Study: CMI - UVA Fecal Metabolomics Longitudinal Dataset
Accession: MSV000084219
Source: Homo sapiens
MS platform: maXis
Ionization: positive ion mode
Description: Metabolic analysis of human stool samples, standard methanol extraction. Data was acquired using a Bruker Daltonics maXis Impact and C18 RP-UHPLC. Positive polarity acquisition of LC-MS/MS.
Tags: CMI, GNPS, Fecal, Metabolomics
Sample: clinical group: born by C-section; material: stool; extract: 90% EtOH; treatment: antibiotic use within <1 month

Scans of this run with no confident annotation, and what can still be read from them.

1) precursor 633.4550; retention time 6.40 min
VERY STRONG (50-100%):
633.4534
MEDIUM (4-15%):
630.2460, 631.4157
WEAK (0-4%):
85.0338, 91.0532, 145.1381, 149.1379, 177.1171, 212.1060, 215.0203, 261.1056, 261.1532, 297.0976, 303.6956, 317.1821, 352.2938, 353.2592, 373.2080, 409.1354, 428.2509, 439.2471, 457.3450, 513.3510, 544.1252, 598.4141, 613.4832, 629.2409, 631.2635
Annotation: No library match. No formula scored well. Precursor loses H2O + NH3 to 598.4141.

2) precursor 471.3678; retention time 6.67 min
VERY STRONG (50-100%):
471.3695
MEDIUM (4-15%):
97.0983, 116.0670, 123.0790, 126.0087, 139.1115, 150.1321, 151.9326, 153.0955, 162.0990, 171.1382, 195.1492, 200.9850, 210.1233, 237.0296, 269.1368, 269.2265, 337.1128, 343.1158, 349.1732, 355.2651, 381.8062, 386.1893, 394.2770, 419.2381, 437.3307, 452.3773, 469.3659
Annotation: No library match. No formula scored well. By mass alone: 171.1382 C10H19O2+.

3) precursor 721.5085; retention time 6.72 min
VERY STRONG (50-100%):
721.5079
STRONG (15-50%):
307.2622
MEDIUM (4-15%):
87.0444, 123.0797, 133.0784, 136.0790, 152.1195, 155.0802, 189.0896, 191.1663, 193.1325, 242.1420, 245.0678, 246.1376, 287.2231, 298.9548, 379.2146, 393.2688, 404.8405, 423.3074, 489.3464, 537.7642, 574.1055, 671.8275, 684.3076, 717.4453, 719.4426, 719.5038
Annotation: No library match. No formula scored well. By mass alone: 87.0444 C4H7O2+.

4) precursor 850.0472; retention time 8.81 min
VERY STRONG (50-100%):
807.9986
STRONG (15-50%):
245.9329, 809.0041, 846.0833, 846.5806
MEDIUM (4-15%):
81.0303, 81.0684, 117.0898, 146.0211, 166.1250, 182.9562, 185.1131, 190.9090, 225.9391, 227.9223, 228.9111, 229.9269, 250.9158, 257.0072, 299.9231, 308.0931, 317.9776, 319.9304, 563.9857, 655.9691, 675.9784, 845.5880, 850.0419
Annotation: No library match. No formula scored well. Precursor loses C3H6 to 807.9986.
